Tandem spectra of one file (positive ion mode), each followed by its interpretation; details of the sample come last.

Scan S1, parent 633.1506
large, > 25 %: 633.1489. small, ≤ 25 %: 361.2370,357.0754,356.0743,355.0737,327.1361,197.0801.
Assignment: Likely siloxane background ion. A better scan would help confirm this. Eluted at 8.8 min.

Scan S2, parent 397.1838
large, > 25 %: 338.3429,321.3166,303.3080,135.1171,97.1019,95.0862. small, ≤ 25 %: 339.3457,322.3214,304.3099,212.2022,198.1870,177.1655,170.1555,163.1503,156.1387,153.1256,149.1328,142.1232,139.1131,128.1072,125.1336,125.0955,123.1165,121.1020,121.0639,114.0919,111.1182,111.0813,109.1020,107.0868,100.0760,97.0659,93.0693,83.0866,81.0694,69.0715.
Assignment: Small ions: 156.1387 C9H18NO+, 149.1328 C11H17+, 142.1232 C8H16NO+, 135.1171 C10H15+, 128.1072 C7H14NO+, 123.1165 C9H15+, 121.1020 C9H13+, 114.0919 C6H12NO+, 111.0813 C7H11O+, 109.1020 C8H13+, 100.0760 C5H10NO+, 97.1019 C7H13+, 95.0862 C7H11+. Formula: undetermined. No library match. Eluted at 9.1 min.

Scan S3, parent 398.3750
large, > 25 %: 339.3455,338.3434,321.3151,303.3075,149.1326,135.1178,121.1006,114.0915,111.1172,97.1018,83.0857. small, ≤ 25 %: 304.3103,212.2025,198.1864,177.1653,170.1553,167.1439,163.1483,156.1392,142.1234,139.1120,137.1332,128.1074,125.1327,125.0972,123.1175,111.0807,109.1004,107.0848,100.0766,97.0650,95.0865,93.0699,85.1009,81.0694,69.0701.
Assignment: Small ions: 167.1439 C11H19O+, 163.1483 C12H19+, 156.1392 C9H18NO+, 149.1326 C11H17+, 142.1234 C8H16NO+, 139.1120 C9H15O+, 137.1332 C10H17+, 135.1178 C10H15+, 128.1074 C7H14NO+, 125.1327 C9H17+, 123.1175 C9H15+, 114.0915 C6H12NO+, 111.1172 C8H15+, 111.0807 C7H11O+, 100.0766 C5H10NO+, 97.1018 C7H13+, 97.0650 C6H9O+, 93.0699 C7H9+, 85.1009 C6H13+, 83.0857 C6H11+, 69.0701 C5H9+. Formula candidates: C23H48N3O2+, score 0.29. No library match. Eluted at 9.2 min.

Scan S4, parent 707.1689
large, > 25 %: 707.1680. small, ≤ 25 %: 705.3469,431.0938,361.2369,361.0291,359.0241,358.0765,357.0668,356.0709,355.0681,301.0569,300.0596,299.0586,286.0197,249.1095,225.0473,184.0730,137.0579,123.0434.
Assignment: Likely siloxane background ion. A better scan would help confirm this. Eluted at 9.3 min.

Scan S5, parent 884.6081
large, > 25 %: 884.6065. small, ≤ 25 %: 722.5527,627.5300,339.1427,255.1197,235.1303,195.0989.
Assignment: Best ion formula, uncertain: C46H87NNaO13+. Eluted at 9.3 min.
Peak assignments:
- 884.6065 C46H87NNaO13+ precursor
- 339.1427 C15H24NaO7+
- 235.1303 C12H20NaO3+
- 195.0989 C9H16NaO3+

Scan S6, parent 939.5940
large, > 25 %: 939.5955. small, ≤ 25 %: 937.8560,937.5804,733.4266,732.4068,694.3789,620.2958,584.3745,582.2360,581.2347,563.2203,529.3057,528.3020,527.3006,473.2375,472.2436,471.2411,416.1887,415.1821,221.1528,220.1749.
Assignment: Best ion formula, uncertain: C56H84NaO10+. This ion alone may not settle the call. Eluted at 9.4 min.

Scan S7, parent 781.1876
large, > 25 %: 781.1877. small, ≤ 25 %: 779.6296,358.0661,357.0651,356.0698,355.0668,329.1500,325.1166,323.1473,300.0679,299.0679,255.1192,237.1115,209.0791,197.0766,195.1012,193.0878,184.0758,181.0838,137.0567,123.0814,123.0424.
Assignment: Likely siloxane background ion. A better scan would help confirm this. Eluted at 9.8 min.

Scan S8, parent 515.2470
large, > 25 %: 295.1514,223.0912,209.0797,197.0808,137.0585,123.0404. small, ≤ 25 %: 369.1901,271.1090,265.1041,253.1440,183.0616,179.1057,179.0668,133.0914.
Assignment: Best ion formula, uncertain: C21H35N6O9+. This spectrum alone may not be enough to confirm it. Eluted at 10.8 min.
Peak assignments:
- 369.1901 C15H25N6O5+ loss of C6H10O4
- 271.1090 C15H15N2O3+
- 253.1440 C14H21O4+
- 197.0808 C10H13O4+
- 183.0616 C4H11N2O6+
- 179.1057 C9H13N3O+•
- 179.0668 C5H11N2O5+
- 137.0585 C6H7N3O+•
- 123.0404 C2H7N2O4+

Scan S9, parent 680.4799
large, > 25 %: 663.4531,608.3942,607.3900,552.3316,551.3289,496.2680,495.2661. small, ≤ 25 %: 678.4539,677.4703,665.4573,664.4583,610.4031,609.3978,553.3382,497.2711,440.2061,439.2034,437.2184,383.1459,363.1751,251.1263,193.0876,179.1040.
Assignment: [M+NH4]+ of C42H63O4P, probably Tris(2,4-di-tert-butylphenyl)phosphate, CC(C)(C)c1ccc(OP(=O)(Oc2ccc(C(C)(C)C)cc2C(C)(C)C)Oc2ccc(C(C)(C)C)cc2C(C)(C)C)c(C(C)(C)C)c1. Likely class: Organic phosphoric acids and derivatives. Eluted at 10.9 min.
Chance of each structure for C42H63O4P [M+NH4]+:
- Tris(2,4-di-tert-butylphenyl)phosphate, CC(C)(C)c1ccc(OP(=O)(Oc2ccc(C(C)(C)C)cc2C(C)(C)C)Oc2ccc(C(C)(C)C)cc2C(C)(C)C)c(C(C)(C)C)c1: 0.80
- not listed: 0.20
Peak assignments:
- 663.4531 C42H64O4P+ loss of NH3
- 551.3289 C34H48O4P+ loss of C8H19N
- 495.2661 C30H40O4P+ loss of C12H27N
- 439.2034 C26H32O4P+

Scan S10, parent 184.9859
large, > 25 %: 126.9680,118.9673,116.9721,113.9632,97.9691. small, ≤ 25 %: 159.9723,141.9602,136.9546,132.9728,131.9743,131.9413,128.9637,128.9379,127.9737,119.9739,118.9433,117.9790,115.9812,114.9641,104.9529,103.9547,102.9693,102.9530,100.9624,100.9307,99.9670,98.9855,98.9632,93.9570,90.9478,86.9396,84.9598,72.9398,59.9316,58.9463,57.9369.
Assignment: Likely inorganic or metal-containing ion. Eluted at 12.2 min.

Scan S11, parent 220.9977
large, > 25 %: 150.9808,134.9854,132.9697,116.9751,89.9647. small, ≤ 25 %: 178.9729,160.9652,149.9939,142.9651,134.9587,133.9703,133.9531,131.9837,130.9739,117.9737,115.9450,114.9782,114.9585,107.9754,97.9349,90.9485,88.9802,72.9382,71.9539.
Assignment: Likely inorganic or metal-containing ion. Eluted at 12.4 min.

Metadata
Species: Homo sapiens
Instrument: maXis
Material: urine
Treatment: storage in fridge for 24 hours
Dataset: Urine Storage Study 5.16.22
